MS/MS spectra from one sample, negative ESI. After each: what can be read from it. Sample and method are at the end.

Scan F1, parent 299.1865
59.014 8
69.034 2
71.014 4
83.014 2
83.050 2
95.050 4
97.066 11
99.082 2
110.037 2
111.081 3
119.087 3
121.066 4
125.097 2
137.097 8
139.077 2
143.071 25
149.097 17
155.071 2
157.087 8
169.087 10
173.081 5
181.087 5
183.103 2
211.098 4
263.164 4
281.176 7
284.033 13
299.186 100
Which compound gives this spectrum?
Tentatively the lipid FA 16:2;O3 (C16H28O5, [M-H]-). Estimated probability 0.76. CE 27.5.
Peaks: 299.186 C16H27O5- precursor | 211.098 C11H15O4- (loss of C5H12O) | 183.103 C10H15O3- | 181.087 C10H13O3- | 169.087 C9H13O3- | 157.087 C8H13O3- | 155.071 C8H11O3- | 149.097 C10H13O- | 143.071 C7H11O3- | 139.077 C8H11O2- | 137.097 C9H13O- | 125.097 C8H13O- | 121.066 C8H9O- | 119.087 C9H11- | 111.081 C7H11O- | 99.082 C6H11O- | 97.066 C6H9O- | 95.050 C6H7O- | 83.050 C5H7O- | 83.014 C4H3O2- | 71.014 C3H3O2- | 69.034 C4H5O- | 59.014 C2H3O2-

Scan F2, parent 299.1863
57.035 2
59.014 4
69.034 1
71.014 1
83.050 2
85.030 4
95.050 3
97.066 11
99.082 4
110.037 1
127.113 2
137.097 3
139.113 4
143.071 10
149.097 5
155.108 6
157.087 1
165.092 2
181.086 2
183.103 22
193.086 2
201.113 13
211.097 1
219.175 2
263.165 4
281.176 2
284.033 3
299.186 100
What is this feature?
Tentatively the lipid FA 16:2;O3 (C16H28O5, [M-H]-). Estimated probability 0.79. CE 27.5.
Peaks: 299.186 C16H27O5- precursor | 281.176 C16H25O4- (loss of H2O) | 219.175 C15H23O- (loss of CH4O4) | 211.097 C11H15O4- (loss of C5H12O) | 201.113 C10H17O4- (loss of C6H10O) | 183.103 C10H15O3- | 165.092 C10H13O2- | 157.087 C8H13O3- | 155.108 C9H15O2- | 149.097 C10H13O- | 143.071 C7H11O3- | 139.113 C9H15O- | 137.097 C9H13O- | 127.113 C8H15O- | 99.082 C6H11O- | 97.066 C6H9O- | 95.050 C6H7O- | 85.030 C4H5O2- | 83.050 C5H7O- | 71.014 C3H3O2- | 69.034 C4H5O- | 59.014 C2H3O2- | 57.035 C3H5O-

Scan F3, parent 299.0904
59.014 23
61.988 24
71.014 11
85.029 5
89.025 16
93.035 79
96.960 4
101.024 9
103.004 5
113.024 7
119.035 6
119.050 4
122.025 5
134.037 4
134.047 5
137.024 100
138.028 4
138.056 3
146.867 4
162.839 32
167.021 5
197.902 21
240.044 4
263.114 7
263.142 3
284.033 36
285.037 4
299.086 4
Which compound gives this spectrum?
Small ions: 137.024 C7H5O3-, 119.035 C4H7O4-, 113.024 C5H5O3-, 101.024 C4H5O3-, 93.035 C6H5O-, 89.025 C3H5O3-, 71.014 C3H3O2-, 59.014 C2H3O2-. No confident formula. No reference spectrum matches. CE 27.5.

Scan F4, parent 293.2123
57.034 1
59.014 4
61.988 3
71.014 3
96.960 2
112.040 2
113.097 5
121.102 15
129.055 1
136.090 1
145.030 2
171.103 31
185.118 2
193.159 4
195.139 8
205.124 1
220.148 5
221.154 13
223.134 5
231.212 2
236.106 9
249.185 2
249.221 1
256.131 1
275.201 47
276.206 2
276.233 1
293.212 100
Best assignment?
The ion is C18H29O3-. CE 27.5.

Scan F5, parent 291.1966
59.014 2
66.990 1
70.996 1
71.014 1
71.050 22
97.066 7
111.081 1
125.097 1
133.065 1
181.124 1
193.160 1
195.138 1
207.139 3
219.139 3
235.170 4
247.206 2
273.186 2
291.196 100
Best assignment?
Likely the lipid FA 18:4;O (C18H28O3, [M-H]-). Estimated probability 0.77. CE 27.5.
Peaks: 291.196 C18H27O3- precursor | 219.139 C14H19O2- (loss of C4H8O) | 207.139 C13H19O2- (loss of C5H8O) | 181.124 C11H17O2- | 111.081 C7H11O- | 97.066 C6H9O- | 71.050 C4H7O- | 59.014 C2H3O2-

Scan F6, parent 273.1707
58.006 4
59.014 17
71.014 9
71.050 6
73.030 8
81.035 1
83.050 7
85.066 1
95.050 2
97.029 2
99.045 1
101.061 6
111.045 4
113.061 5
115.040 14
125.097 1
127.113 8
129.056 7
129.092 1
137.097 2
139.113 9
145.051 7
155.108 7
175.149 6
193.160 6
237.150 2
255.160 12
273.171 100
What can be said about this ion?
Tentatively the lipid FA 14:1;O3 (C14H26O5, [M-H]-). Estimated probability 0.51. CE 27.5.
Peaks: 273.171 C14H25O5- precursor | 237.150 C14H21O3- (loss of 2 H2O) | 193.160 C13H21O- (loss of CH4O4) | 175.149 C13H19- (loss of CH6O5) | 155.108 C9H15O2- | 145.051 C6H9O4- | 139.113 C9H15O- | 137.097 C9H13O- | 129.092 C7H13O2- | 129.056 C6H9O3- | 127.113 C8H15O- | 125.097 C8H13O- | 115.040 C5H7O3- | 113.061 C6H9O2- | 111.045 C6H7O2- | 101.061 C5H9O2- | 99.045 C5H7O2- | 97.029 C5H5O2- | 95.050 C6H7O- | 85.066 C5H9O- | 83.050 C5H7O- | 81.035 C5H5O- | 73.030 C3H5O2- | 71.050 C4H7O- | 71.014 C3H3O2- | 59.014 C2H3O2-

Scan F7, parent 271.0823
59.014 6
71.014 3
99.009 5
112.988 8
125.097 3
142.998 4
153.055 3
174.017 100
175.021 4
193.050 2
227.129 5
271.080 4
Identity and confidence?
Likely formula C12H16O7 ([M-H]-, ion C12H15O7-). Estimated probability 0.71. CE 27.5.
Peaks: 174.017 C6H6O6-• | 112.988 C4HO4- | 99.009 C4H3O3- | 59.014 C2H3O2-

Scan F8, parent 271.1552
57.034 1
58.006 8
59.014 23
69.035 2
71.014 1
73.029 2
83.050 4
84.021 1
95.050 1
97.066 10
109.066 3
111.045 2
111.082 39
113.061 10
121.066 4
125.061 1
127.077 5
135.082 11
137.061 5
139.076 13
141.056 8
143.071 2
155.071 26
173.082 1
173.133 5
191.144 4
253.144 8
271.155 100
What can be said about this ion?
Tentatively the lipid FA 14:2;O3 (C14H24O5, [M-H]-). Estimated probability 0.54. CE 27.5.
Peaks: 271.155 C14H23O5- precursor | 253.144 C14H21O4- (loss of H2O) | 191.144 C13H19O- (loss of CH4O4) | 173.133 C13H17- (loss of CH6O5) | 155.071 C8H11O3- | 143.071 C7H11O3- | 141.056 C7H9O3- | 139.076 C8H11O2- | 137.061 C8H9O2- | 135.082 C9H11O- | 127.077 C7H11O2- | 121.066 C8H9O- | 113.061 C6H9O2- | 111.082 C7H11O- | 111.045 C6H7O2- | 109.066 C7H9O- | 97.066 C6H9O- | 83.050 C5H7O- | 73.029 C3H5O2- | 69.035 C4H5O- | 59.014 C2H3O2-

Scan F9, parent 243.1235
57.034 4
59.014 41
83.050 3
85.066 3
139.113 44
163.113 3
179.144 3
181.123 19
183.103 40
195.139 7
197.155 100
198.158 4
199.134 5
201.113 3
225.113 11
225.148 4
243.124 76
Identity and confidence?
The ion is C12H19O5-. Estimated probability 1.00. CE 27.5.
Peaks: 243.124 C12H19O5- precursor | 225.113 C12H17O4- (loss of H2O) | 199.134 C11H19O3- (loss of CO2) | 183.103 C10H15O3- (loss of C2H4O2) | 181.123 C11H17O2- (loss of CH2O3) | 139.113 C9H15O- | 59.014 C2H3O2- | 57.034 C3H5O-

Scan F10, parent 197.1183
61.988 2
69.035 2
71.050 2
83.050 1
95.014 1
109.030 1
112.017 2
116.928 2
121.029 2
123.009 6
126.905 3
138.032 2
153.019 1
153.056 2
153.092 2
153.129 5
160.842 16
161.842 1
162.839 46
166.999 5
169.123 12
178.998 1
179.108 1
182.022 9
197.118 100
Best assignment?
The ion is C11H17O3-. CE 27.5.

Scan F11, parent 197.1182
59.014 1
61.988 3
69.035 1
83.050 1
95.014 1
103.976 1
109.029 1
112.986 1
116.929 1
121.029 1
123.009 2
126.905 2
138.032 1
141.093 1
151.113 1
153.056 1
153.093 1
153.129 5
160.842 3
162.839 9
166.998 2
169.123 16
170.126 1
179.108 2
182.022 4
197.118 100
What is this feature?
The ion is C11H17O3-. CE 27.5.

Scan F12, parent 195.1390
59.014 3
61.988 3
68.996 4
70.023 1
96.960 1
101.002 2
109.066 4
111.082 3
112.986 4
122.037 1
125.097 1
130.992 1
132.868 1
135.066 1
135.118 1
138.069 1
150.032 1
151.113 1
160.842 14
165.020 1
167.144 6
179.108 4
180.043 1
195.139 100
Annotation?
Tentative composition C12H19O2-. This spectrum alone may not be enough to confirm it. CE 27.5.

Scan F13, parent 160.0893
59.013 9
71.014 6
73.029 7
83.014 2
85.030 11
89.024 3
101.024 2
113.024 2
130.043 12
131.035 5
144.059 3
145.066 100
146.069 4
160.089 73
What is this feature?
Small ions: 145.066 C10H9O-. No confident formula. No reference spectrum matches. CE 27.5.

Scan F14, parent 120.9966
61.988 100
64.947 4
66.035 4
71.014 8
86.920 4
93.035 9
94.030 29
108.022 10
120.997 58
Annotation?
Tentative composition C3H5O3S-. CE 27.5.

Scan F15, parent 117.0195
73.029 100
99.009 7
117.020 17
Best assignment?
Likely Succinic acid, O=C(O)CCC(=O)O (C4H6O4, [M-H]-). Estimated probability 0.73. CE 27.5.
Structure candidates for C4H6O4 [M-H]-, most likely first: Succinic acid, O=C(O)CCC(=O)O (0.73) | something else (0.27)
Peaks: 117.020 C4H5O4- precursor | 99.009 C4H3O3- (loss of H2O) | 73.029 C3H5O2- (loss of CO2)

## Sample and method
Study organism: Sedum alfredii
Acquired on: Q Exactive
Dataset: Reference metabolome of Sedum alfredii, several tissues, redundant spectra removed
